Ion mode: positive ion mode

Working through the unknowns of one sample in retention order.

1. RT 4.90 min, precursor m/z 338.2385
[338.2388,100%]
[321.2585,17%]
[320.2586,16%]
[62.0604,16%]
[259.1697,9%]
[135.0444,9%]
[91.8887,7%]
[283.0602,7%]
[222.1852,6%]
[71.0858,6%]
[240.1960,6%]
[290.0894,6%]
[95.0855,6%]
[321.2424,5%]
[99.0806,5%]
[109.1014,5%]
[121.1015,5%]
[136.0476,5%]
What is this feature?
Low-mass fragments fit 121.1015 C9H13+, 109.1014 C8H13+, 99.0806 C6H11O+, 95.0855 C7H11+, 71.0858 C5H11+, 62.0604 C2H8NO+. No confident formula. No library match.

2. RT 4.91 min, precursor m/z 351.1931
[95.0856,100%] "C7H11+"
[81.0699,76%] "C6H9+"
[109.1014,70%] "C8H13+"
[101.0598,69%] "C5H9O2+"
[67.0546,52%] "C5H7+"
[335.2943,41%]
[121.1015,37%] "C9H13+"
[351.1931,34%] "C18H32KO4+ (precursor)"
[83.0857,34%] "C6H11+"
[135.1171,32%] "C10H15+"
[317.2836,30%]
[69.0703,30%] "C5H9+"
[123.1171,30%] "C9H15+"
[91.8880,29%]
[97.1013,29%] "C7H13+"
[131.0856,27%] "C10H11+"
[79.0545,25%] "C6H7+"
[147.1172,23%] "C11H15+"
Identity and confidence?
Ion formula probably C18H32KO4+. This ion alone may not settle the call. Confidence 0.79.

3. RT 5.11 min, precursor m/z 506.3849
[132.1022,100%] "C6H14NO2+"
[86.0965,74%] "C5H12N+"
[470.3628,40%] "C30H48NO3+ loss of 2 H2O"
[339.2686,27%]
[321.2583,17%]
[471.3675,16%]
[81.0700,13%] "C6H9+"
[135.1173,12%] "C10H15+"
[214.1441,12%] "C11H20NO3+"
[95.0855,11%] "C7H11+"
[119.0857,11%] "C9H11+"
[107.0857,11%] "C8H11+"
[121.1014,9%] "C9H13+"
[213.1643,9%] "C16H21+"
[229.1587,9%] "C16H21O+"
[161.1325,9%] "C12H17+"
[225.1642,9%] "C17H21+"
[147.1171,8%] "C11H15+"
Best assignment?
Likely leucinodeoxycholic acid, CC(C)CC(NC(=O)CCC(C)C1CCC2C3CCC4CC(O)CCC4(C)C3CC(O)C12C)C(=O)O or a close isomer (C30H51NO5, [M+H]+). Class: Steroids and steroid derivatives. Confidence 0.73.
Possible structures for C30H51NO5 [M+H]+ (probability): leucinodeoxycholic acid, CC(C)CC(NC(=O)CCC(C)C1CCC2C3CCC4CC(O)CCC4(C)C3CC(O)C12C)C(=O)O, p=0.73; Ile-DCA, CCC(C)C(NC(=O)CCC(C)C1CCC2C3CCC4CC(O)CCC4(C)C3CC(O)C12C)C(=O)O, p=0.03; other, p=0.24

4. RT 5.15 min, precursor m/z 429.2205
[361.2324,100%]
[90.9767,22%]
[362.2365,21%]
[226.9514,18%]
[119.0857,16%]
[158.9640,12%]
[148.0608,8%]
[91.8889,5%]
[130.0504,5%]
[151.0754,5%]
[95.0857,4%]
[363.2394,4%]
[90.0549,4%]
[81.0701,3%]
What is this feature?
Low-mass fragments fit 148.0608 C5H10NO4+, 119.0857 C9H11+. Ranked ion formulas (unconfirmed): C24H33N2O3S+, score 0.12. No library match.

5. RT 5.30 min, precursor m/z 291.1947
[193.1227,100%] "C12H17O2+ loss of C6H10O"
[141.0913,75%] "C8H13O2+"
[275.2005,53%]
[71.0858,39%] "C5H11+"
[99.0805,35%] "C6H11O+"
[135.1170,30%] "C10H15+"
[219.1743,29%] "C15H23O+ loss of C3H4O2"
[177.1276,27%] "C12H17O+"
[291.1935,26%] "C18H27O3+ (precursor)"
[133.1014,20%] "C10H13+"
[81.0701,20%] "C6H9+"
[67.0546,19%] "C5H7+"
[151.1119,19%] "C10H15O+"
[119.0856,15%] "C9H11+"
[194.1263,15%]
[90.9766,15%]
[93.0699,14%] "C7H9+"
[95.0855,12%] "C7H11+"
What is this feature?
Ion formula probably C18H27O3+. May be an in-source fragment. Confidence 0.68.

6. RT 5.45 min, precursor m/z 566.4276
[227.1754,100%] "C12H23N2O2+"
[86.0965,99%] "C5H12N+"
[199.1809,67%] "C11H23N2O+"
[340.2592,35%] "C18H34N3O3+"
[295.2375,14%] "C17H31N2O2+"
[228.1789,13%]
[453.3438,11%] "C24H45N4O4+"
[267.2434,9%] "C16H31N2O+"
[200.1843,9%]
[341.2629,8%]
[154.1594,6%] "C10H20N+"
[158.9642,6%]
[226.9513,6%]
[90.9766,5%]
[87.0998,4%]
[526.4656,4%]
[425.3486,4%]
[408.3216,3%]
What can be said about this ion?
Tentatively Viscumamide, CCC(C)C1NC(=O)C(CC(C)C)NC(=O)C(C(C)CC)NC(=O)C(CC(C)C)NC(=O)C(CC(C)C)NC1=O or a related isomer (C30H55N5O5, [M+H]+). Class: Carboxylic acids and derivatives. Confidence 0.51.
Possible structures for C30H55N5O5 [M+H]+ (probability): CC(C)CC1NC(=O)C(CC(C)C)NC(=O)C(CC(C)C)NC(=O)C(CC(C)C)NC(=O)C(CC(C)C)NC1=O, p=0.19; Viscumamide, CCC(C)C1NC(=O)C(CC(C)C)NC(=O)C(C(C)CC)NC(=O)C(CC(C)C)NC(=O)C(CC(C)C)NC1=O, p=0.13; Clavatustide C, CCC(C)C1NC(=O)C(CC(C)C)NC(=O)C(CC(C)C)NC(=O)C(CC(C)C)NC(=O)C(C(C)CC)NC1=O, p=0.07; Cyclo-(L-Ile-Leu-Leu-Leu-Leu), CCC(C)C1NC(=O)C(CC(C)C)NC(=O)C(CC(C)C)NC(=O)C(CC(C)C)NC(=O)C(CC(C)C)NC1=O, p=0.07; other, p=0.54

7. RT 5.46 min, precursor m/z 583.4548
[227.1754,100%] "C12H23N2O2+"
[86.0965,75%] "C5H12N+"
[199.1810,56%] "C11H23N2O+"
[340.2589,31%] "C18H34N3O3+"
[228.1787,14%]
[425.3469,12%]
[453.3432,12%] "C24H45N4O4+"
[295.2373,10%]
[341.2628,9%]
[200.1845,8%]
[154.1590,8%] "C10H20N+"
[408.3226,6%] "C23H42N3O3+"
[400.4089,5%]
[267.2429,5%] "C16H31N2O+"
[123.8351,5%]
[351.6743,5%]
[415.4265,5%] "C25H55N2O2+"
[81.0700,5%] "C6H9+"
Annotation?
Ion formula probably C30H59N6O5+. Confidence 0.82.
Possible structures (probability): Viscumamide, CCC(C)C1NC(=O)C(CC(C)C)NC(=O)C(C(C)CC)NC(=O)C(CC(C)C)NC(=O)C(CC(C)C)NC1=O as [M+NH4]+, p=0.12; CC(C)CC(N)C(=O)NC(CC(C)C)C(=O)NC(CC(C)C)C(=O)NC(CC(C)C)C(=O)NC(CC(C)C)C(N)=O as [M+H]+ (in silico), p=0.06; Clavatustide C, CCC(C)C1NC(=O)C(CC(C)C)NC(=O)C(CC(C)C)NC(=O)C(CC(C)C)NC(=O)C(C(C)CC)NC1=O as [M+NH4]+, p=0.06; other, p=0.76

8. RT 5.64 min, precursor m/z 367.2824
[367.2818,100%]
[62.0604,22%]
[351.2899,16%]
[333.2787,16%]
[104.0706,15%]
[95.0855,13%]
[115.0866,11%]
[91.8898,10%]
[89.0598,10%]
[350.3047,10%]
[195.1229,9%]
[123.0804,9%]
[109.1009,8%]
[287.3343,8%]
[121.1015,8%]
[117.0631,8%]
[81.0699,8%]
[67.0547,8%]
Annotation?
Ion formula probably C20H40NaO4+. This ion alone may not settle the call.

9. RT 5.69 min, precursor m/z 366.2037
[366.2040,100%] "C21H29NNaO3+ (precursor)"
[106.0499,28%] "C3H8NO3+"
[333.2787,18%]
[89.0598,16%]
[95.0855,16%] "C7H11+"
[348.2901,15%]
[195.1233,15%]
[60.0448,11%] "C2H6NO+"
[57.0704,11%] "C4H9+"
[81.0700,10%] "C6H9+"
[85.1012,10%] "C6H13+"
[71.0857,10%] "C5H11+"
[114.0919,9%] "C6H12NO+"
[331.2632,9%]
[119.0857,8%] "C9H11+"
[121.1013,8%] "C9H13+"
[123.1171,7%] "C9H15+"
[350.3040,7%]
What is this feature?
[M+Na]+ of C21H29NO3; best candidate, uncertain: Piperolein B, O=C(CCCCCCC=Cc1ccc2c(c1)OCO2)N1CCCCC1. Class: Benzodioxoles. This ion alone may not settle the call. Confidence 0.53.

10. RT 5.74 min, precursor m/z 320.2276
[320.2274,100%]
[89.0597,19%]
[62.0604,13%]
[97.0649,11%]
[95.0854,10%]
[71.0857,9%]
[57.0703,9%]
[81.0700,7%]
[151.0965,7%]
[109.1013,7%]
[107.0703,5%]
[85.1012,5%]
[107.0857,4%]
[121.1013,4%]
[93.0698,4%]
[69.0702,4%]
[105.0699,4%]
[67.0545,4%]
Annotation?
Low-mass fragments fit 109.1013 C8H13+, 107.0857 C8H11+, 107.0703 C4H11O3+, 105.0699 C8H9+, 97.0649 C6H9O+, 95.0854 C7H11+, 93.0698 C7H9+, 89.0597 C4H9O2+, 85.1012 C6H13+, 81.0700 C6H9+, 71.0857 C5H11+, 69.0702 C5H9+, 67.0545 C5H7+, 62.0604 C2H8NO+, 57.0703 C4H9+. No confident formula. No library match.

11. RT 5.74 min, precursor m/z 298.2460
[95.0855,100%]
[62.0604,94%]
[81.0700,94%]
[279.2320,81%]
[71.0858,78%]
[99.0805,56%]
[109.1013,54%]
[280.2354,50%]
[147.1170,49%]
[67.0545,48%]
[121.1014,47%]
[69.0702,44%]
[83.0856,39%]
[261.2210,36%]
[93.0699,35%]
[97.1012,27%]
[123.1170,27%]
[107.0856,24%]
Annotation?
The ion is C18H33O3+. What was isolated is the M+1 isotope of that ion. Confidence 0.91.

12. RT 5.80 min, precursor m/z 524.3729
[166.0864,100%] "C9H12NO2+"
[120.0810,76%] "C8H10N+"
[184.0737,48%] "C5H15NO4P+"
[104.1071,43%] "C5H14NO+"
[323.2741,9%]
[167.0898,9%]
[86.0966,7%] "C5H12N+"
[341.2837,5%] "C24H37O+"
[121.0843,5%]
[506.3632,4%]
[81.0701,4%]
[125.0003,3%]
[60.0812,3%]
What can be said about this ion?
Ion formula probably C26H55NO7P+. A better scan would help confirm this. Confidence 0.84.

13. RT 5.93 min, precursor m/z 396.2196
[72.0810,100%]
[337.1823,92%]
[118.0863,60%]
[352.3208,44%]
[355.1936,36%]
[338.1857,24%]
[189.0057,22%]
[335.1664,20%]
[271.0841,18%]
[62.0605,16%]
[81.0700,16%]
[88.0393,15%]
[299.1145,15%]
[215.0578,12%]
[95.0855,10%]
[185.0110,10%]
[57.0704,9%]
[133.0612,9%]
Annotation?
Low-mass fragments fit 118.0863 C5H12NO2+, 95.0855 C7H11+, 88.0393 C3H6NO2+, 81.0700 C6H9+, 72.0810 C4H10N+, 62.0605 C2H8NO+, 57.0704 C4H9+. No confident formula. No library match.

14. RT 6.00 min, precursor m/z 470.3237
[470.3242,100%] "C27H45NNaO4+ (precursor)"
[155.0106,77%]
[89.0597,66%]
[98.9842,36%]
[345.2379,29%]
[133.0860,21%]
[188.0684,20%] "C9H11NNaO2+"
[284.1790,12%]
[283.1764,11%]
[71.0857,10%] "C5H11+"
[173.0210,9%] "C8H6NaO3+"
[90.0630,9%]
[83.0856,9%] "C6H11+"
[134.0893,9%]
[81.0699,8%] "C6H9+"
[229.0473,8%] "C11H10NaO4+"
[57.0703,7%] "C4H9+"
[95.0855,7%] "C7H11+"
Identity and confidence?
Ion C27H45NNaO4+, likely [M+Na]+ of C27H45NO4; structure open. Class: Carboxylic acids and derivatives. This ion alone may not settle the call. Confidence 0.81.

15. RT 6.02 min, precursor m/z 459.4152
[132.1022,100%] "C6H14NO2+"
[86.0965,91%] "C5H12N+"
[165.0911,77%] "C10H13O2+"
[396.3474,42%] "C24H46NO3+ loss of C2H9NO"
[119.0858,36%] "C9H11+"
[95.0856,22%] "C7H11+"
[81.0701,18%] "C6H9+"
[109.1014,15%] "C8H13+"
[205.1230,13%] "C13H17O2+"
[397.3492,11%]
[89.0599,8%]
[57.0703,8%] "C4H9+"
[149.0964,8%] "C10H13O+"
[69.0701,7%] "C5H9+"
[91.8875,7%]
[135.0808,7%] "C9H11O+"
[99.0803,6%] "C6H11O+"
[177.0912,6%] "C11H13O2+"
What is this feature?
Ion C26H55N2O4+, likely [M+NH4]+ of C26H51NO4; structure open. Confidence 0.71.
Possible structures for C26H51NO4 [M+NH4]+ (probability): CCCCCCCCCCCCCCCCCC(O)CC(=O)NC(CC(C)C)C(=O)O (in silico), p=0.13; 2-(docosanoylamino)-3-hydroxybutanoic acid, CCCCCCCCCCCCCCCCCCCCCC(=O)NC(C(=O)O)C(C)O (in silico), p=0.03; other, p=0.84

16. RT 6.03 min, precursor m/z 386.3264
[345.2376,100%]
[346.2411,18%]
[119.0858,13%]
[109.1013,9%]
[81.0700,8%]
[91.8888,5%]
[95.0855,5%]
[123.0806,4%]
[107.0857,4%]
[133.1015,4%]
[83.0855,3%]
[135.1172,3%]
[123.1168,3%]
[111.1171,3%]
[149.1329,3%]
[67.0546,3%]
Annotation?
The ion is C22H44NO4+. This ion alone may not settle the call. Much of the strong signal is not assigned to this ion.

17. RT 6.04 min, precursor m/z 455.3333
[455.3349,100%] "C24H48NaO6+ (precursor)"
[115.0368,59%] "C3H8NaO3+"
[95.0856,13%] "C7H11+"
[81.0701,11%] "C6H9+"
[135.1168,11%] "C10H15+"
[189.1642,9%] "C14H21+"
[107.0857,8%] "C8H11+"
[123.1171,8%] "C9H15+"
[346.2432,8%]
[109.1013,8%] "C8H13+"
[89.0598,8%]
[101.0593,7%] "C5H9O2+"
[90.9765,6%]
[237.1642,6%]
[421.0309,6%]
[121.1013,6%] "C9H13+"
[119.0857,6%] "C9H11+"
[105.0698,5%] "C8H9+"
What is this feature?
Ion formula probably C24H48NaO6+. A better scan would help confirm this. Confidence 0.60.

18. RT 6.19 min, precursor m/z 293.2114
[90.9767,100%]
[151.1119,57%] "C10H15O+"
[95.0855,44%] "C7H11+"
[81.0701,43%] "C6H9+"
[293.2110,41%] "C18H29O3+ (precursor)"
[67.0546,40%] "C5H7+"
[95.0493,27%] "C6H7O+"
[109.1015,21%] "C8H13+"
[158.9643,20%]
[71.0858,20%] "C5H11+"
[163.1117,20%] "C11H15O+"
[275.2016,17%] "C18H27O2+ loss of H2O"
[223.1325,16%] "C13H19O3+ loss of C5H10"
[107.0704,16%] "C4H11O3+"
[109.0652,16%] "C7H9O+"
[57.0704,13%] "C4H9+"
[89.0599,13%]
[85.1013,12%] "C6H13+"
Identity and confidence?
Ion formula probably C18H29O3+. The call may need more than this one scan. Confidence 0.55.

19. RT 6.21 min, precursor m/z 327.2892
[90.0550,100%]
[95.0855,25%] "C7H11+"
[81.0700,24%] "C6H9+"
[57.0703,23%] "C4H9+"
[97.1012,22%] "C7H13+"
[83.0856,21%] "C6H11+"
[69.0701,19%] "C5H9+"
[109.1013,18%] "C8H13+"
[71.0858,16%] "C5H11+"
[310.2738,14%]
[72.0446,13%]
[123.1170,11%] "C9H15+"
[85.1012,9%] "C6H13+"
[111.1170,9%] "C8H15+"
[299.2581,8%] "C18H35O3+ loss of C2H4"
[141.1276,7%] "C9H17O+"
[263.2374,6%] "C18H31O+ loss of C2H8O2"
[107.0857,6%] "C8H11+"
Annotation?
Ion C20H39O3+, likely [M+H]+ of C20H38O3; structure open. Confidence 0.72.
Possible structures for C20H38O3 [M+H]+ (probability): ethyl 8-(3-octyloxiran-2-yl)octanoate, CCCCCCCCC1OC1CCCCCCCC(=O)OCC, p=0.15; other, p=0.85

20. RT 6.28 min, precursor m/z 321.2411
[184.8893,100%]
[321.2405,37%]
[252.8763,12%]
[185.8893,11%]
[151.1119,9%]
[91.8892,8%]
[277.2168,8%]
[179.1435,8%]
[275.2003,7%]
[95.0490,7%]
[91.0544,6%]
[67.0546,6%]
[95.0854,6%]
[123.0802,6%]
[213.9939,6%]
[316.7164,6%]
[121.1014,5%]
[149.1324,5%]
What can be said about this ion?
Ion formula probably C18H34NaO3+. A better scan would help confirm this. Much of the strong signal is not assigned to this ion.

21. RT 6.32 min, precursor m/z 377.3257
[89.0597,100%]
[195.1231,40%] "C8H19O5+"
[133.0862,38%]
[151.0966,17%] "C6H15O4+"
[81.0701,14%] "C6H9+"
[57.0703,12%] "C4H9+"
[71.0859,9%] "C5H11+"
[107.0704,9%] "C4H11O3+"
[184.8894,9%]
[99.0441,9%] "C5H7O2+"
[95.0855,9%] "C7H11+"
[377.3214,8%]
[123.0805,7%] "C8H11O+"
[85.0649,7%] "C5H9O+"
[67.0545,7%] "C5H7+"
[91.8879,7%]
[109.1015,6%] "C8H13+"
[107.0856,5%] "C8H11+"
What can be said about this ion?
Tentatively 2-[2-[2-(2-tridecoxyethoxy)ethoxy]ethoxy]ethanol, CCCCCCCCCCCCCOCCOCCOCCOCCO or a related isomer (C21H44O5, [M+H]+). Class: Organooxygen compounds. Confidence 0.57.
Possible structures for C21H44O5 [M+H]+ (probability): 2-[2-[2-(2-tridecoxyethoxy)ethoxy]ethoxy]ethanol, CCCCCCCCCCCCCOCCOCCOCCOCCO, p=0.57; other, p=0.43

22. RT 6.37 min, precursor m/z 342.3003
[86.0601,100%] "C4H8NO+"
[72.0811,92%] "C4H10N+"
[118.0864,78%] "C5H12NO2+"
[104.0707,73%] "C4H10NO2+"
[324.2905,48%] "C20H38NO2+ loss of H2O"
[86.0965,44%] "C5H12N+"
[132.1023,32%] "C6H14NO2+"
[282.2789,31%] "C18H36NO+ loss of C2H4O2"
[81.0700,26%] "C6H9+"
[95.0856,26%] "C7H11+"
[71.0858,22%] "C5H11+"
[123.1171,21%] "C9H15+"
[109.1014,18%] "C8H13+"
[67.0546,17%] "C5H7+"
[325.2928,16%]
[57.0704,15%] "C4H9+"
[137.1327,12%] "C10H17+"
[342.3008,11%] "C20H40NO3+ (precursor)"
Which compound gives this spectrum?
Tentatively 2-(pentadecanoylamino)pentanoic acid, CCCCCCCCCCCCCCC(=O)NC(CCC)C(=O)O or a related isomer (C20H39NO3, [M+H]+). Confidence 0.51.
Possible structures for C20H39NO3 [M+H]+ (probability): 2-(pentadecanoylamino)pentanoic acid, CCCCCCCCCCCCCCC(=O)NC(CCC)C(=O)O, p=0.07; Leu-C14:0, CCCCCCCCCCCCCC(=O)NC(CC(C)C)C(=O)O, p=0.04; other, p=0.89

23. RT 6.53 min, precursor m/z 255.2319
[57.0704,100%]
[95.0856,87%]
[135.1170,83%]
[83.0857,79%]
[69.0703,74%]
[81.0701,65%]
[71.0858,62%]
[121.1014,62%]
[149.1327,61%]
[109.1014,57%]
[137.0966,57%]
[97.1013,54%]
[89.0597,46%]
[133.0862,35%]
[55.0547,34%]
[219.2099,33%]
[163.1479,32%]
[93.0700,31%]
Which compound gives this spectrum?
Precursor loses 2 H2O to 219.2099. Low-mass fragments fit 109.1014 C8H13+, 97.1013 C7H13+, 95.0856 C7H11+, 89.0597 C4H9O2+, 83.0857 C6H11+, 81.0701 C6H9+, 71.0858 C5H11+, 69.0703 C5H9+, 57.0704 C4H9+, 55.0547 C4H7+. No confident formula. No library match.

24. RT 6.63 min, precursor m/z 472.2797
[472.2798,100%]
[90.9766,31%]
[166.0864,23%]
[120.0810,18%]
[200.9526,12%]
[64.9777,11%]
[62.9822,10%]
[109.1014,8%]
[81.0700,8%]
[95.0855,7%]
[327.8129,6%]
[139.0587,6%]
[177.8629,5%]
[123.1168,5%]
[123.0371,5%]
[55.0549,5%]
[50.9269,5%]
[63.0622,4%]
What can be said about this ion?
Low-mass fragments fit 123.1168 C9H15+, 120.0810 C8H10N+, 109.1014 C8H13+, 95.0855 C7H11+, 81.0700 C6H9+. No confident formula. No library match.

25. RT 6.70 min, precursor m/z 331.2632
[331.2634,100%] "C22H35O2+ (precursor)"
[95.0856,49%] "C7H11+"
[81.0700,43%] "C6H9+"
[121.1015,31%] "C9H13+"
[109.1013,26%] "C8H13+"
[119.0858,24%] "C9H11+"
[161.1325,23%] "C12H17+"
[133.1016,22%] "C10H13+"
[135.1170,22%] "C10H15+"
[105.0700,22%] "C8H9+"
[93.0699,22%] "C7H9+"
[67.0545,21%] "C5H7+"
[147.1170,20%] "C11H15+"
[123.1170,20%] "C9H15+"
[107.0855,19%] "C8H11+"
[175.1483,16%] "C13H19+"
[57.0703,16%] "C4H9+"
[131.0859,15%] "C10H11+"
Annotation?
A weak lead: FA 22:4;O, C22H36O3, [M+H-H2O]+. Confidence 0.82.
